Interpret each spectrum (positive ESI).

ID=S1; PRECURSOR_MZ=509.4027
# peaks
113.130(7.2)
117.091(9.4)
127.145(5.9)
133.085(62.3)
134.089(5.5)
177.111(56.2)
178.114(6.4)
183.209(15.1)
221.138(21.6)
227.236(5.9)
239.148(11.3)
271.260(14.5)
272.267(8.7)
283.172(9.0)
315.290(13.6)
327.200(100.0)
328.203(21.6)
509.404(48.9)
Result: Best ion formula, uncertain: C27H57O8+. A better scan would help confirm this. (p = 0.73). Retention 6.8 min.
Peak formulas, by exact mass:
- 113.130 C8H17+
- 117.091 C6H13O2+
- 183.209 C13H27+
- 227.236 C15H31O+
- 239.148 C10H23O6+
- 271.260 C17H35O2+
- 283.172 C12H27O7+
- 315.290 C19H39O3+
- 327.200 C14H31O8+
- 509.404 precursor
Structure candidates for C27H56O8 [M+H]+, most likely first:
- 0.17 CCCCCCCCCCCCCOCCOCCOCCOCCOCCOCCOCCO
- 0.07 CC(C)CCCCCCCCCCOCCOCCOCCOCCOCCOCCOCCO
- 0.76 something else

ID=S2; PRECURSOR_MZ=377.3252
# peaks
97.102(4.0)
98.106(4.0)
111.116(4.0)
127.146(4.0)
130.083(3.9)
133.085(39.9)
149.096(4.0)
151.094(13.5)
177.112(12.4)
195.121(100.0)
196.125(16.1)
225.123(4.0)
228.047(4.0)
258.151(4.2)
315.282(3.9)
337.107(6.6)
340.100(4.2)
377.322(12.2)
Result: Tentatively 2-[2-[2-(2-tridecoxyethoxy)ethoxy]ethoxy]ethanol, CCCCCCCCCCCCCOCCOCCOCCOCCO or a related isomer (C21H44O5, [M+H]+). Likely class: Organooxygen compounds. (p = 0.53). Retention 6.8 min.
Peak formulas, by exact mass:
- 97.102 C7H13+
- 111.116 C8H15+
- 127.146 C9H19+
- 149.096 C10H13O+
- 151.094 C6H15O4+
- 195.121 C8H19O5+
- 377.322 precursor
Structure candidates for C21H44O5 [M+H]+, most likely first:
- 0.53 2-[2-[2-(2-tridecoxyethoxy)ethoxy]ethoxy]ethanol, CCCCCCCCCCCCCOCCOCCOCCOCCO
- 0.47 something else

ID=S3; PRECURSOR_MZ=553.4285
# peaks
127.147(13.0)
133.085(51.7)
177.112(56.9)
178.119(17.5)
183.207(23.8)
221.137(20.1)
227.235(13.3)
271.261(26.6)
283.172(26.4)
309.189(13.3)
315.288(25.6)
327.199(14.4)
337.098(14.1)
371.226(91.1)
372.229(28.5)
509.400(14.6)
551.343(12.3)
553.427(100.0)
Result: Best ion formula, uncertain: C29H61O9+. A better scan would help confirm this. (p = 0.77). Retention 6.9 min.
Peak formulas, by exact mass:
- 127.147 C9H19+
- 133.085 C6H13O3+
- 177.112 C8H17O4+
- 221.137 C10H21O5+
- 227.235 C15H31O+
- 271.261 C17H35O2+
- 283.172 C12H27O7+
- 309.189 C14H29O7+
- 315.288 C19H39O3+
- 327.199 C14H31O8+
- 371.226 C16H35O9+
- 509.400 C27H57O8+ (loss of C2H4O)
- 553.427 precursor

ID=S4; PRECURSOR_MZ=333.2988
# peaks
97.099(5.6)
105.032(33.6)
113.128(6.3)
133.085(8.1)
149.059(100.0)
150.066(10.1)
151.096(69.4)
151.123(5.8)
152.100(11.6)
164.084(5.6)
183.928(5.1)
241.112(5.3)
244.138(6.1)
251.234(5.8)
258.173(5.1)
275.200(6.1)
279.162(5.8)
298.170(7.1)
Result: Ion C19H41O4+, likely [M+H]+ of C19H40O4; structure open. Retention 6.8 min.

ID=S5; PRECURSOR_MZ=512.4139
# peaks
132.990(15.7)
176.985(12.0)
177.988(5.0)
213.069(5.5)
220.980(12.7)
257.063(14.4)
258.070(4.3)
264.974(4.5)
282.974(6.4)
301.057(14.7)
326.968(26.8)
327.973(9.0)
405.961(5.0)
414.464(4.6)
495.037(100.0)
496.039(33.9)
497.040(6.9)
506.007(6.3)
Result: Best ion formula, uncertain: C26H58NO8+. A better scan would help confirm this. Some main peaks are unassigned, so the spectrum may be mixed. Retention 6.6 min.

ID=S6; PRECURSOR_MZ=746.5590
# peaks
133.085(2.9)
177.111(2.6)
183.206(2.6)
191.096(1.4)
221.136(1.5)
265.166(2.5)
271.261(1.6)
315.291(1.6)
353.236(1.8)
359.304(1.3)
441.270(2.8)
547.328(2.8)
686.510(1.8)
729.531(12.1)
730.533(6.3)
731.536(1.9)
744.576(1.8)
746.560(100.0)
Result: Best ion formula, uncertain: C37H80NO13+. Likely class: Organooxygen compounds. A better scan would help confirm this. (p = 0.86). Retention 6.6 min.
Peak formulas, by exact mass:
- 133.085 C6H13O3+
- 177.111 C8H17O4+
- 221.136 C10H21O5+
- 271.261 C17H35O2+
- 547.328 C24H51O13+
- 729.531 C37H77O13+ (loss of NH3)
- 730.533 C36H76NO13+ (loss of CH4)
- 746.560 precursor

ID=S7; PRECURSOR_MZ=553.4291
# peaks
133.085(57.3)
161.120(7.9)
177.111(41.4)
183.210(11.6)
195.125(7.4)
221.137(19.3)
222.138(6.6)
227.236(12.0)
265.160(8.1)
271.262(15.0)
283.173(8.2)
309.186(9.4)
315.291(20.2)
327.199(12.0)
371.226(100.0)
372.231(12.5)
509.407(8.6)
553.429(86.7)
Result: Best ion formula, uncertain: C29H61O9+. (p = 0.69). Retention 6.7 min.
Peak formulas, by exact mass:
- 133.085 C6H13O3+
- 177.111 C8H17O4+
- 183.210 C13H27+
- 221.137 C10H21O5+
- 227.236 C15H31O+
- 271.262 C17H35O2+
- 283.173 C12H27O7+
- 309.186 C14H29O7+
- 315.291 C19H39O3+
- 327.199 C14H31O8+
- 371.226 C16H35O9+
- 509.407 C27H57O8+ (loss of C2H4O)
- 553.429 precursor
Structure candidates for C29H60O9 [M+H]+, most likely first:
- 0.21 CCCCCCCCCCCC(C)OCCOCCOCCOCCOCCOCCOCCOCCO
- 0.79 something else

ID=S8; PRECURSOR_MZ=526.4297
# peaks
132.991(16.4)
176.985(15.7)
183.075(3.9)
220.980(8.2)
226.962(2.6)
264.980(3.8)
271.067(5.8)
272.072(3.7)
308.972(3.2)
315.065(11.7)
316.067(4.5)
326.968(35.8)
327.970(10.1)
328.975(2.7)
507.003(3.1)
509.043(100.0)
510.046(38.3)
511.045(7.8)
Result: The ion is C27H60NO8+. A better scan would help confirm this. Some main peaks are unassigned, so the spectrum may be mixed. Retention 6.6 min.

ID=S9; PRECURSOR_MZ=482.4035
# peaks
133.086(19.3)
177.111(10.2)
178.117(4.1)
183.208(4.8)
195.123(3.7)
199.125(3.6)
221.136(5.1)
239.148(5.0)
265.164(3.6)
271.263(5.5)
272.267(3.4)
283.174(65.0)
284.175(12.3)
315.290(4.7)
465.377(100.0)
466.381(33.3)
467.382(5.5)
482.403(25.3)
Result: Ion C25H56NO7+, likely [M+NH4]+ of C25H52O7; structure open. Likely class: Organooxygen compounds. (p = 0.87). Retention 6.7 min.
Peak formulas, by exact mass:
- 183.208 C13H27+
- 239.148 C10H23O6+
- 283.174 C12H27O7+
- 465.377 C25H53O7+ (loss of NH3)
- 482.403 precursor
Structure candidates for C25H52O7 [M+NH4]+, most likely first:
- 0.33 CCCCCCCCCCCCCOCCOCCOCCOCCOCCOCCO
- 0.15 CC(C)CCCCCCCCCCOCCOCCOCCOCCOCCOCCO
- 0.52 something else

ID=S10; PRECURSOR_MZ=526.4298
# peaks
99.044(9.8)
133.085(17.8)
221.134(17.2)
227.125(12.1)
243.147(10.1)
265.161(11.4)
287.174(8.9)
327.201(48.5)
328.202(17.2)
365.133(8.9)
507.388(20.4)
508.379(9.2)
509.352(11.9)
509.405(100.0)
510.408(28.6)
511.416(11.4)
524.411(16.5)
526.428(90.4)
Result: Ion C27H60NO8+, likely [M+NH4]+ of C27H56O8; structure open. A better scan would help confirm this. (p = 0.80). Retention 6.6 min.
Peak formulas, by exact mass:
- 99.044 C5H7O2+
- 227.125 C12H19O4+
- 265.161 C12H25O6+
- 327.201 C14H31O8+
- 509.405 C27H57O8+ (loss of NH3)
- 526.428 precursor
Structure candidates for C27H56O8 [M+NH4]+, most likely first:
- 0.16 CCCCCCCCCCCCCOCCOCCOCCOCCOCCOCCOCCO
- 0.12 CC(C)CCCCCCCCCCOCCOCCOCCOCCOCCOCCOCCO
- 0.72 something else

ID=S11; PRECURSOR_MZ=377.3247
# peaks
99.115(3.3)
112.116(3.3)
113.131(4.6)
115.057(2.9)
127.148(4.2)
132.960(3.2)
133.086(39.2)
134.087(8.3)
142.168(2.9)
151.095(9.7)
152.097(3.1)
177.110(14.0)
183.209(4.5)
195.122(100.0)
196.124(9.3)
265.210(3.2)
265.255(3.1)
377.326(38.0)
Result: Tentatively 2-[2-[2-(2-tridecoxyethoxy)ethoxy]ethoxy]ethanol, CCCCCCCCCCCCCOCCOCCOCCOCCO or a related isomer (C21H44O5, [M+H]+). Likely class: Organooxygen compounds. (p = 0.53). Retention 6.8 min.
Peak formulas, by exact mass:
- 113.131 C8H17+
- 127.148 C9H19+
- 151.095 C6H15O4+
- 183.209 C13H27+
- 195.122 C8H19O5+
- 377.326 precursor
Structure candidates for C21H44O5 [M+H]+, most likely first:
- 0.53 2-[2-[2-(2-tridecoxyethoxy)ethoxy]ethoxy]ethanol, CCCCCCCCCCCCCOCCOCCOCCOCCO
- 0.47 something else

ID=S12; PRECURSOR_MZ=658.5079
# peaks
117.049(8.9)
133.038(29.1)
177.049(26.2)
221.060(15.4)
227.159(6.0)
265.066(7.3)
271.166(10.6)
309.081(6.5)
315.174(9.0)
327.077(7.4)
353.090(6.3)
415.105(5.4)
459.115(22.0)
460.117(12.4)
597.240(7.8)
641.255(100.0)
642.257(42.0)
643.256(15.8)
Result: The ion is C33H72NO11+. A better scan would help confirm this. Retention 6.6 min.

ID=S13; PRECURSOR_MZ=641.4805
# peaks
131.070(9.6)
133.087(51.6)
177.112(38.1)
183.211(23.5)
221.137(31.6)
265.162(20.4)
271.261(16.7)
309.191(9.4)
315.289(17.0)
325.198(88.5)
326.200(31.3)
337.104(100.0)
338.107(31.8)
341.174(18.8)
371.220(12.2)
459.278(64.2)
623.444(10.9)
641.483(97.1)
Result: Ion C33H69O11+, likely [M+H]+ of C33H68O11; structure open. Likely class: Organooxygen compounds. (p = 0.92). Retention 6.7 min.
Peak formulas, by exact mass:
- 131.070 C6H11O3+
- 133.087 C6H13O3+
- 177.112 C8H17O4+
- 183.211 C13H27+
- 221.137 C10H21O5+
- 265.162 C12H25O6+
- 271.261 C17H35O2+
- 309.191 C14H29O7+
- 315.289 C19H39O3+
- 325.198 C18H29O5+
- 459.278 C20H43O11+
- 641.483 precursor
Structure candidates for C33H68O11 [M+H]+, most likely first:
- 0.23 C13-Alcohol-10-ethoxylate, CCCCCCCCCCCCCOCCOCCOCCOCCOCCOCCOCCOCCOCCOCCO
- 0.07 CC(C)CCCCCCCCCCOCCOCCOCCOCCOCCOCCOCCOCCOCCOCCO
- 0.70 something else

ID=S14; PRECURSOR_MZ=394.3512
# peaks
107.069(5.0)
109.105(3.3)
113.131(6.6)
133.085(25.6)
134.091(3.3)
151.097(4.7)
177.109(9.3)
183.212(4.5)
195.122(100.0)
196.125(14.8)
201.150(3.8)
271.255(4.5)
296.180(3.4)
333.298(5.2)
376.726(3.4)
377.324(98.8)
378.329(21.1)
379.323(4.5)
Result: Ion C21H48NO5+, likely [M+NH4]+ of C21H44O5; structure open. Likely class: Organooxygen compounds. (p = 0.90). Retention 6.7 min.
Peak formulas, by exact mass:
- 107.069 C4H11O3+
- 113.131 C8H17+
- 151.097 C6H15O4+
- 177.109 C8H17O4+
- 195.122 C8H19O5+
- 333.298 C19H41O4+ (loss of C2H7NO)
- 377.324 C21H45O5+ (loss of NH3)
Structure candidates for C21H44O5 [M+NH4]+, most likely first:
- 0.25 2-[2-[2-(2-tridecoxyethoxy)ethoxy]ethoxy]ethanol, CCCCCCCCCCCCCOCCOCCOCCOCCO
- 0.03 2-[2-[2-[2-(11-methyldodecoxy)ethoxy]ethoxy]ethoxy]ethanol, CC(C)CCCCCCCCCCOCCOCCOCCOCCO
- 0.72 something else

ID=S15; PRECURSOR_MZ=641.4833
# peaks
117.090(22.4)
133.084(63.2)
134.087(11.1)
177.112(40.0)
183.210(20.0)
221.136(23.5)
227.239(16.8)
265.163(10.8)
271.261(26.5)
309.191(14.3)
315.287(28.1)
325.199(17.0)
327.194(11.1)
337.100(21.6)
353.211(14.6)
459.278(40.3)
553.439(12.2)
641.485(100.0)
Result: Ion C33H69O11+, likely [M+H]+ of C33H68O11; structure open. (p = 0.79). Retention 6.8 min.
Peak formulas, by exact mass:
- 117.090 C6H13O2+
- 133.084 C6H13O3+
- 177.112 C8H17O4+
- 183.210 C13H27+
- 221.136 C10H21O5+
- 265.163 C12H25O6+
- 271.261 C17H35O2+
- 309.191 C14H29O7+
- 315.287 C19H39O3+
- 325.199 C18H29O5+
- 327.194 C21H27O3+
- 353.211 C16H33O8+
- 459.278 C20H43O11+
- 641.485 precursor
Structure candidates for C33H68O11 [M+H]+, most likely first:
- 0.16 C13-Alcohol-10-ethoxylate, CCCCCCCCCCCCCOCCOCCOCCOCCOCCOCCOCCOCCOCCOCCO
- 0.05 CC(C)CCCCCCCCCCOCCOCCOCCOCCOCCOCCOCCOCCOCCOCCO
- 0.79 something else

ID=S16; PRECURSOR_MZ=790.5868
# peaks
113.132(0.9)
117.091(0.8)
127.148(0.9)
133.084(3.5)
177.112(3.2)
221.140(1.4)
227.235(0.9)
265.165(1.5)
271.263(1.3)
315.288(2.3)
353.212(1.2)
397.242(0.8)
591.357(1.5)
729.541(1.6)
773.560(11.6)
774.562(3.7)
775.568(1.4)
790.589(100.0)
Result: Ion C39H84NO14+, likely [M+NH4]+ of C39H80O14; structure open. A better scan would help confirm this. (p = 0.73). Retention 6.7 min.
Peak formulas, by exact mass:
- 113.132 C8H17+
- 117.091 C6H13O2+
- 127.148 C9H19+
- 133.084 C6H13O3+
- 177.112 C8H17O4+
- 227.235 C15H31O+
- 265.165 C12H25O6+
- 271.263 C17H35O2+
- 315.288 C19H39O3+
- 397.242 C18H37O9+
- 591.357 C26H55O14+
- 773.560 C39H81O14+ (loss of NH3)
- 790.589 precursor
Structure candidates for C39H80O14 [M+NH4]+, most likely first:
- 0.31 CCCCCCCCCCCCCOCCOCCOCCOCCOCCOCCOCCOCCOCCOCCOCCOCCOCCO
- 0.06 CC(C)CCCCCCCCCCOCCOCCOCCOCCOCCOCCOCCOCCOCCOCCOCCOCCOCCO
- 0.03 CCCCCCCCCCCCCCCOC(O)COCCOCCOCCOCCOCCOCCOCCOCCOCCOCCOCCO
- 0.60 something else

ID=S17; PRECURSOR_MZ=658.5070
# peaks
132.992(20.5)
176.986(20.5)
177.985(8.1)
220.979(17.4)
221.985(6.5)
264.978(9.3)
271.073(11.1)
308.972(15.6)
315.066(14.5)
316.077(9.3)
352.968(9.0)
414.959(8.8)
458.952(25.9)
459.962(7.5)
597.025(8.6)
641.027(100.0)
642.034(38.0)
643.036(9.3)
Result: The ion is C33H72NO11+. A better scan would help confirm this. Retention 6.6 min.

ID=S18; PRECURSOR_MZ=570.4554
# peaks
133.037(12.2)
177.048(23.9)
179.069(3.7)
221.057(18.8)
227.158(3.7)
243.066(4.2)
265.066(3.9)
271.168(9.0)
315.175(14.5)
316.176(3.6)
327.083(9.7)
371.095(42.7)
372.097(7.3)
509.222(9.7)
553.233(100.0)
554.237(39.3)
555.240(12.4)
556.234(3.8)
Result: Best ion formula, uncertain: C29H64NO9+. A better scan would help confirm this. Retention 6.7 min.

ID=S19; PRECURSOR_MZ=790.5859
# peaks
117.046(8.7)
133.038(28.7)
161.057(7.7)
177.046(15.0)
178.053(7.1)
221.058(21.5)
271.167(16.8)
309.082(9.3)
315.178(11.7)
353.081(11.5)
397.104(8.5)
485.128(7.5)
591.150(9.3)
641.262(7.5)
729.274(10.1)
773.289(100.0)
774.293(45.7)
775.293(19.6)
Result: Best ion formula, uncertain: C39H84NO14+. A better scan would help confirm this. Retention 6.7 min.

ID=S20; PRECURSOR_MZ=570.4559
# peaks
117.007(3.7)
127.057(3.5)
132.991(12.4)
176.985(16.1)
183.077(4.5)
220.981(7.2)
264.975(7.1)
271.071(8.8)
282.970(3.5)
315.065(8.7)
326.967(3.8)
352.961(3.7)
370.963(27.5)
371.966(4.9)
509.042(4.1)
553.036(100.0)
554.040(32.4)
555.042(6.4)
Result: Best ion formula, uncertain: C29H64NO9+. A better scan would help confirm this. Retention 6.6 min.

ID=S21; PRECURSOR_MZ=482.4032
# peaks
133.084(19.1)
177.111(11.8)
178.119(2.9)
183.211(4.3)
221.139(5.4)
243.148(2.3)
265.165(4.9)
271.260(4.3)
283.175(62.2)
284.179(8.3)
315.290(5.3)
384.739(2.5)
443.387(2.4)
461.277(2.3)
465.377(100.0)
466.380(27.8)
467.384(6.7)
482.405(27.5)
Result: Ion C25H56NO7+, likely [M+NH4]+ of C25H52O7; structure open. Likely class: Organooxygen compounds. (p = 0.87). Retention 6.7 min.
Peak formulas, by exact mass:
- 183.211 C13H27+
- 265.165 C12H25O6+
- 283.175 C12H27O7+
- 465.377 C25H53O7+ (loss of NH3)
- 482.405 precursor
Structure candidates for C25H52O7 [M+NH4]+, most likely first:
- 0.33 CCCCCCCCCCCCCOCCOCCOCCOCCOCCOCCO
- 0.15 CC(C)CCCCCCCCCCOCCOCCOCCOCCOCCOCCO
- 0.52 something else

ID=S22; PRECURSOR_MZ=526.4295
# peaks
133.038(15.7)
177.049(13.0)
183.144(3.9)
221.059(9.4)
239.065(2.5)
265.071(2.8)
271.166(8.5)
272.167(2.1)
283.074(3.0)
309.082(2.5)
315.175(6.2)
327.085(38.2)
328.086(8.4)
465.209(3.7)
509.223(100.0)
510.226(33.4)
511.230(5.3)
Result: The ion is C27H60NO8+. A better scan would help confirm this. Some main peaks are unassigned, so the spectrum may be mixed. Retention 6.6 min.

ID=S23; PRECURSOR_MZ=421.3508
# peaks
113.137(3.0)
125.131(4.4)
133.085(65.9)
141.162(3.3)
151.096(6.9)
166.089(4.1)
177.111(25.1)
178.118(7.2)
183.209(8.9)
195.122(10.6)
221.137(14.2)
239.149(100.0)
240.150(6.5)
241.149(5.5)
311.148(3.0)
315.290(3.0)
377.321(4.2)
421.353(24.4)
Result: Ion C23H49O6+, likely [M+H]+ of C23H48O6; structure open. (p = 0.74). Retention 6.8 min.
Peak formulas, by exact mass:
- 125.131 C9H17+
- 151.096 C6H15O4+
- 183.209 C13H27+
- 195.122 C8H19O5+
- 239.149 C10H23O6+
- 377.321 C21H45O5+ (loss of C2H4O)
- 421.353 precursor
Structure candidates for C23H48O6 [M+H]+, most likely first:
- 0.21 2-[2-[2-[2-(2-tridecoxyethoxy)ethoxy]ethoxy]ethoxy]ethanol, CCCCCCCCCCCCCOCCOCCOCCOCCOCCO
- 0.06 CC(C)CCCCCCCCCCOCCOCCOCCOCCOCCO
- 0.73 something else

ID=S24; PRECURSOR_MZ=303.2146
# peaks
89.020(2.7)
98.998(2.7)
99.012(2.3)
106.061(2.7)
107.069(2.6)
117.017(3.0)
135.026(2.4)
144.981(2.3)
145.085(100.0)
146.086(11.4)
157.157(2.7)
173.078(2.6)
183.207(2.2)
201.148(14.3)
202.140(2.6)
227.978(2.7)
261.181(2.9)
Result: Ion C16H31O5+, likely [M+H]+ of C16H30O5; structure open. A better scan would help confirm this. (p = 0.89). Retention 6.7 min.
Peak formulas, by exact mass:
- 145.085 C7H13O3+
- 201.148 C11H21O3+
Structure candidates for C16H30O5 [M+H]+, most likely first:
- 0.25 dibutyl 2-butoxybutanedioate, CCCCOC(=O)CC(OCCCC)C(=O)OCCCC
- 0.06 bis(2-methylpropyl) 2-(2-methylpropoxy)butanedioate, CC(C)COC(=O)CC(OCC(C)C)C(=O)OCC(C)C
- 0.69 something else

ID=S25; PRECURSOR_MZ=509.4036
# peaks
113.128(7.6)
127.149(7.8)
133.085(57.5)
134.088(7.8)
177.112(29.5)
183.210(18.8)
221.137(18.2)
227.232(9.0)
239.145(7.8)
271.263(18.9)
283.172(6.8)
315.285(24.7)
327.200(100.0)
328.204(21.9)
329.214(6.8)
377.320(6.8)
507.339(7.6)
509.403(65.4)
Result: Ion C27H57O8+, likely [M+H]+ of C27H56O8; structure open. A better scan would help confirm this. (p = 0.79). Retention 6.8 min.
Peak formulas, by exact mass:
- 127.149 C9H19+
- 183.210 C13H27+
- 239.145 C10H23O6+
- 271.263 C17H35O2+
- 283.172 C12H27O7+
- 315.285 C19H39O3+
- 327.200 C14H31O8+
- 377.320 C21H45O5+
- 509.403 precursor
Structure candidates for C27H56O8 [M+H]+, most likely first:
- 0.20 CCCCCCCCCCCCCOCCOCCOCCOCCOCCOCCOCCO
- 0.08 CC(C)CCCCCCCCCCOCCOCCOCCOCCOCCOCCOCCO
- 0.72 something else

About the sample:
Species: Homo sapiens
MS platform: maXis
Material: skin swab
Study: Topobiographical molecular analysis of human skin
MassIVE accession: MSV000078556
